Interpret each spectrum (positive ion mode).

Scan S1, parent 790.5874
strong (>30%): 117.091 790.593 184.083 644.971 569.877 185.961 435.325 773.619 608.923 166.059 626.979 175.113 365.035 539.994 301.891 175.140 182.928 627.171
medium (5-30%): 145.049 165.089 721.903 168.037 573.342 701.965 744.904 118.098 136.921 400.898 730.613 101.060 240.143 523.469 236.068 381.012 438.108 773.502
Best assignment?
Best ion formula, uncertain: C39H84NO14+. This ion alone may not settle the call. Some main peaks are unassigned, so the spectrum may be mixed. RT = 339 s

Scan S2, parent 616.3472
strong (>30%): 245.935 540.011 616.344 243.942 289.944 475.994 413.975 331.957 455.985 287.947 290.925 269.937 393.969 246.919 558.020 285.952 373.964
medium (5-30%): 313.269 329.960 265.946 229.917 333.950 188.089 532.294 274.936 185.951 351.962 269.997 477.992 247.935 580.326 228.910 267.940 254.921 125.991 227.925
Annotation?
Ion formula C27H55NO12P+; adduct and structure open. This scan alone may not settle the call. Some main peaks are unassigned, so the spectrum may be mixed. RT = 334 s

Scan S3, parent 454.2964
strong (>30%): 313.273 [C19H37O3+] 454.294 [C21H45NO7P+ (precursor)] 314.279
medium (5-30%): 436.284 [C21H43NO6P+ (loss of H2O)] 282.282 173.022 436.253 313.223 444.532 313.197 223.091 314.246 326.139 259.078 209.097 [C15H13O+] 378.040 414.309 155.006 283.295 324.055 136.073 157.010 404.854 410.151 165.070 [C13H9+] 280.300 [C19H38N+] 338.302 390.792 423.475 136.003 269.134 315.277 394.239 422.866 216.069 247.018
What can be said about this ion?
Best ion formula, uncertain: C21H45NO7P+. Class: Glycerophospholipids. Estimated probability 0.53. RT = 351 s

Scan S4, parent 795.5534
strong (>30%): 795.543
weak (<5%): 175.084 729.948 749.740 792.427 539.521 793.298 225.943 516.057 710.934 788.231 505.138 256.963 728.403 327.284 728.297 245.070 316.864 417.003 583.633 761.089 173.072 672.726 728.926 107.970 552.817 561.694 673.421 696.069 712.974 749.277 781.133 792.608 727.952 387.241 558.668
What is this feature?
Best ion formula, uncertain: C43H81NaO9P+. This ion alone may not settle the call. RT = 340 s

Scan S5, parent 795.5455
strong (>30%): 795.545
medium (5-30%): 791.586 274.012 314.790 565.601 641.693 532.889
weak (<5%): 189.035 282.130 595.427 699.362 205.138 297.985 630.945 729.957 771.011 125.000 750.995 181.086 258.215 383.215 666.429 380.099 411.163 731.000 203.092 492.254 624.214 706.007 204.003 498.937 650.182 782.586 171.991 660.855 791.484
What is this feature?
Best ion formula, uncertain: C39H80NaO14+. This ion alone may not settle the call. RT = 336 s

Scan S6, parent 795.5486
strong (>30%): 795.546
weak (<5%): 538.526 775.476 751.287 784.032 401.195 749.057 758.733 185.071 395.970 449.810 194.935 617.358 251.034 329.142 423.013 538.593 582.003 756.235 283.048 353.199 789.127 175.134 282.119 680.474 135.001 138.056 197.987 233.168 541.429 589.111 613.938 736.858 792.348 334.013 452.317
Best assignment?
Best ion formula, uncertain: C39H80NaO14+. This ion alone may not settle the call. RT = 338 s

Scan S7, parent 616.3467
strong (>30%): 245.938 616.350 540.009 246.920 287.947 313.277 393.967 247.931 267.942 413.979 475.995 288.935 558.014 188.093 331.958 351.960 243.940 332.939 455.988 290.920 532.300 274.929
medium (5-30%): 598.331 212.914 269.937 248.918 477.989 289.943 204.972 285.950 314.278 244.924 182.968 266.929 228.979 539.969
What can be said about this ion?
Ion formula C27H55NO12P+; adduct and structure open. This scan alone may not settle the call. Some main peaks are unassigned, so the spectrum may be mixed. RT = 335 s

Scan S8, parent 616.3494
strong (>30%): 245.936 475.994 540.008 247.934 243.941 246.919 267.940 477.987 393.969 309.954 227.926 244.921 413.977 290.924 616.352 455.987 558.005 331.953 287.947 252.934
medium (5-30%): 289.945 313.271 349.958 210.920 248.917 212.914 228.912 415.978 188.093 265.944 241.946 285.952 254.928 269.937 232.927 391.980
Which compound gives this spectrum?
Best ion formula, uncertain: C27H55NO12P+. This scan alone may not settle the call. Some main peaks are unassigned, so the spectrum may be mixed. RT = 333 s

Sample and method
Organism or sample type: Homo sapiens
MS platform: impact
Sample: clinical group: healthy; material: feces; extract: ethanol-water (9:1); method: C18 reverse phase, ESI positive, Maxis Impact HD; time: day 6
Study: Malawi Legume Study
MassIVE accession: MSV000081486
